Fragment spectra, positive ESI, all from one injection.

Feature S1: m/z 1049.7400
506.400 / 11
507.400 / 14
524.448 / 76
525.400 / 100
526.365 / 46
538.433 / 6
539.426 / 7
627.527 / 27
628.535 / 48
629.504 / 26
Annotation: The ion is C52H109N2O14P2+. The selected precursor is its M+2 isotope peak. Retention time: 9.2 min.

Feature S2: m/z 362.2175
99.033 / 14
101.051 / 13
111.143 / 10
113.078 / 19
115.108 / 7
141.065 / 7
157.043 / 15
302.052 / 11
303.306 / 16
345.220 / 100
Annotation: The ion is C17H32NO7+. A better scan would help confirm this. Retention time: 8.5 min.

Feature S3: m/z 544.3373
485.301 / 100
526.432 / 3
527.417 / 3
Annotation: Likely formula C26H52NO7P ([M+Na]+, ion C26H52NNaO7P+). Class: Glycerophospholipids. A better scan would help confirm this. Retention time: 8.0 min.

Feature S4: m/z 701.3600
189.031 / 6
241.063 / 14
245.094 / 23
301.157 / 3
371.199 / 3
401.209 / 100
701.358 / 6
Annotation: Best ion formula, uncertain: C35H59O10P2+. Retention time: 8.6 min.
Peaks:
- 189.031: C7H10O4P+
- 241.063: C11H14O4P+
- 245.094: C11H18O4P+
- 401.209: C20H34O6P+
- 701.358: precursor

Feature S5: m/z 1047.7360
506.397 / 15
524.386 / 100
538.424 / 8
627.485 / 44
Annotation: The ion is C52H109N2O14P2+. A better scan would help confirm this. Much of the strong signal is not assigned to this ion. Retention time: 9.2 min.

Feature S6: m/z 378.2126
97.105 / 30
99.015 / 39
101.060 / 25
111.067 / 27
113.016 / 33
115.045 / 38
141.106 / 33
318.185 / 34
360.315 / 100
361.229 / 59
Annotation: By mass alone: 111.067 C4H7N4+, 101.060 C5H9O2+. Retention time: 8.7 min.

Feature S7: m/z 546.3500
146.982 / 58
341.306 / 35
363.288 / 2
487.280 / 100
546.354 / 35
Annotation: Probably LPC 18:0, C26H54NO7P, as [M+Na]+. Retention time: 8.8 min.
Peaks:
- 146.982: C2H5NaO4P+
- 341.306: C21H41O3+
- 487.280: C23H45NaO7P+ (loss of C3H9N)
- 546.354: precursor

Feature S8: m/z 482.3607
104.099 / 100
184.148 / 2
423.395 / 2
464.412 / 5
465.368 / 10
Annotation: The ion is C24H53NO6P+. A better scan would help confirm this. Retention time: 8.3 min.

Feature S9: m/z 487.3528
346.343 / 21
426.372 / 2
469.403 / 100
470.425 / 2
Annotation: Best ion formula, uncertain: C29H47N2O4+. A better scan would help confirm this. Much of the strong signal is not assigned to this ion. Retention time: 8.2 min.

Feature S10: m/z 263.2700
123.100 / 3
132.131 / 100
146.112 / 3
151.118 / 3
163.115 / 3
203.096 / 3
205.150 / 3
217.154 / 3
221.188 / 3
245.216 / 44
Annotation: Best ion formula, uncertain: C14H35N2O2+. A better scan would help confirm this. Much of the strong signal is not assigned to this ion. Retention time: 9.1 min.

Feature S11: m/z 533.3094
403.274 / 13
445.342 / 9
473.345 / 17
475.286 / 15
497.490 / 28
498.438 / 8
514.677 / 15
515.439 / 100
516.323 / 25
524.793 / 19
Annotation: Best ion formula, uncertain: C30H45O8+. A better scan would help confirm this. Retention time: 9.1 min.

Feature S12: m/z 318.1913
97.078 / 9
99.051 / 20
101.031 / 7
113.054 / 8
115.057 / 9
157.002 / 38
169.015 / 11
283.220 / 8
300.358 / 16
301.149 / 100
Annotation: The ion is C15H28NO6+. A better scan would help confirm this. Retention time: 9.0 min.

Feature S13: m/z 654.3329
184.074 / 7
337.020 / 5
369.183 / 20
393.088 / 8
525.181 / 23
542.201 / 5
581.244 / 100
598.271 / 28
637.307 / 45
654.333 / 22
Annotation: Best ion formula, uncertain: C33H54NO8P2+. Retention time: 7.9 min.
Peaks:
- 184.074: C5H15NO4P+
- 369.183: C19H30O5P+
- 525.181: C25H35O8P2+
- 581.244: C29H43O8P2+ (loss of C4H11N)
- 598.271: C29H46NO8P2+ (loss of C4H8)
- 637.307: C33H51O8P2+ (loss of NH3)
- 654.333: precursor

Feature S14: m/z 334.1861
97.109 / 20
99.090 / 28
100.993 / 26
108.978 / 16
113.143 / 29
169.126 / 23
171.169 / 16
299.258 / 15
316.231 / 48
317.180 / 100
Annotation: The ion is C15H28NO7+. A better scan would help confirm this. Retention time: 8.6 min.

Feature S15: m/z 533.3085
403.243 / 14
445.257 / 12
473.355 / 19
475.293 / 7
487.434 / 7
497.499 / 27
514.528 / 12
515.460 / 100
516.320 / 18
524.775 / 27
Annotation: Best ion formula, uncertain: C30H45O8+. A better scan would help confirm this. Retention time: 9.6 min.

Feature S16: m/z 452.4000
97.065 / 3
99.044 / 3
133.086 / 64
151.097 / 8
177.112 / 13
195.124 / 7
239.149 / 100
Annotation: By mass alone: 151.097 C6H15O4+, 133.086 C6H13O3+. Often a marker: 133.086 (polyethylene glycol unit); isomers are possible. Retention time: 8.9 min.

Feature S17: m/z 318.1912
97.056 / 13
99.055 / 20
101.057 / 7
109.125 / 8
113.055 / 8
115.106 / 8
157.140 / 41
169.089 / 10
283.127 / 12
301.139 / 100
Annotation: The ion is C15H28NO6+. A better scan would help confirm this. Much of the strong signal is not assigned to this ion. Retention time: 8.5 min.

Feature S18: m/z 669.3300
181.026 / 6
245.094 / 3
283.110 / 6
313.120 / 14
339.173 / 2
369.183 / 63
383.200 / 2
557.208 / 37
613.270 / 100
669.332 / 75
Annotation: Tentative formulas, best first: C34H55O9P2+ (100% of fragment height). Retention time: 9.0 min.

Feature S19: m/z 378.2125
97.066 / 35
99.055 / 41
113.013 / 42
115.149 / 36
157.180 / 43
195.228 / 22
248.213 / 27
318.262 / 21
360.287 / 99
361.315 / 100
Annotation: Best ion formula, uncertain: C17H32NO8+. A better scan would help confirm this. Retention time: 8.1 min.

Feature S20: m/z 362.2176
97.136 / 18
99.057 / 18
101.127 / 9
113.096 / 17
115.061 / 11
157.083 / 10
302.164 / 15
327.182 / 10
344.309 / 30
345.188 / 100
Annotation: The ion is C17H32NO7+. A better scan would help confirm this. Retention time: 9.0 min.

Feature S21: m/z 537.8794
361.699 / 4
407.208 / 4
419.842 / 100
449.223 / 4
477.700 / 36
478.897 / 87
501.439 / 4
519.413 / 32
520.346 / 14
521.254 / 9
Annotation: Likely inorganic or metal-containing ion. Retention time: 8.2 min.

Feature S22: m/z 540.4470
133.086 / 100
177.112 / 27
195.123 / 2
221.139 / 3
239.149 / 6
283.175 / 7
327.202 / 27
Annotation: Tentatively CCCCCCCCCCCCCCOCCOCCOCCOCCOCCOCCOCCO or a related isomer (C28H58O8, [M+NH4]+). Class: Organooxygen compounds. Retention time: 8.4 min.
Possible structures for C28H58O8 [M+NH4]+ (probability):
- CCCCCCCCCCCCCCOCCOCCOCCOCCOCCOCCOCCO (51%)
- CCCCCCCCCCCCC(C)OCCOCCOCCOCCOCCOCCOCCO (in silico) (3%)
- none of these (46%)
Peaks:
- 239.149: C10H23O6+
- 283.175: C12H27O7+
- 327.202: C14H31O8+

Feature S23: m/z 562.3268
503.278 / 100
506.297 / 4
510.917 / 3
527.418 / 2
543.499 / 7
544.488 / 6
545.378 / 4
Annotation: Tentatively the lipid LPC 18:0 (C26H54NO7P, [M+K]+). A better scan would help confirm this. Retention time: 9.3 min.

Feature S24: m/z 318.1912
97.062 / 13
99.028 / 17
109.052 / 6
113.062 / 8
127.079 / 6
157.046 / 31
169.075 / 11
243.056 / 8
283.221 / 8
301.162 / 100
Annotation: The ion is C15H28NO6+. A better scan would help confirm this. Retention time: 9.4 min.

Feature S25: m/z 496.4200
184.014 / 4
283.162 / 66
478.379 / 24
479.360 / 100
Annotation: The ion is C26H58NO7+. A better scan would help confirm this. Much of the strong signal is not assigned to this ion. Retention time: 8.6 min.

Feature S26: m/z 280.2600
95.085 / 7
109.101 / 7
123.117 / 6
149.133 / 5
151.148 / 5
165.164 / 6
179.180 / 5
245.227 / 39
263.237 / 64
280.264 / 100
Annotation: No confident match or formula. Retention time: 8.7 min.

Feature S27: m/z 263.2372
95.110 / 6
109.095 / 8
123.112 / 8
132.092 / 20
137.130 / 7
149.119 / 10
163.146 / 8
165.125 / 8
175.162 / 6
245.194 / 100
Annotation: The ion is C18H31O+. A better scan would help confirm this. Much of the strong signal is not assigned to this ion. Retention time: 8.4 min.

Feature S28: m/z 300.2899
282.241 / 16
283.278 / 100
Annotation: The ion is C18H38NO2+. Much of the strong signal is not assigned to this ion. Retention time: 9.1 min.

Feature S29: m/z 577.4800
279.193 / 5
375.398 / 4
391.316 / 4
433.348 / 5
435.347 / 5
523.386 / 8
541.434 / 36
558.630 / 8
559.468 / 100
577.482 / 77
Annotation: The ion is C36H65O5+. A better scan would help confirm this. Retention time: 8.7 min.

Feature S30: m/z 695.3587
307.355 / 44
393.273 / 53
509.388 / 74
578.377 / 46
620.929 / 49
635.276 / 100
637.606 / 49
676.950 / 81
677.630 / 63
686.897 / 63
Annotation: Best ion formula, uncertain: C35H57N2O8P2+. Another ion of the same compound would help confirm this. Retention time: 8.1 min.

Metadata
Instrument: LTQ Velos ETD
Study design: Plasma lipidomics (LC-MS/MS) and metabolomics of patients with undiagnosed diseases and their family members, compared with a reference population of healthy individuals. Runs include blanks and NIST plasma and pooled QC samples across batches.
Method: LC-MS/MS lipidomics, positive mode
Run type: pooled QC
Project: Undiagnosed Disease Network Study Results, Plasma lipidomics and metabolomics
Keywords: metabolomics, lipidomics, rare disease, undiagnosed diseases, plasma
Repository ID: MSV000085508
